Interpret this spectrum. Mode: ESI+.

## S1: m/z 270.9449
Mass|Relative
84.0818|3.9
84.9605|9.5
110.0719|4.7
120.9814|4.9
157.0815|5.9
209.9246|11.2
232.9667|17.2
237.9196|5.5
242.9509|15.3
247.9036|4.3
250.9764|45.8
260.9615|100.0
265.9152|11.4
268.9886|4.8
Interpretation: Reads as inorganic or metal-containing ion. Confidence 0.65. RT 1.7 min.

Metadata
Mass spectrometer: Q Exactive
Method: iterative inclusion list acquisition
Material: sewage sludge
Project: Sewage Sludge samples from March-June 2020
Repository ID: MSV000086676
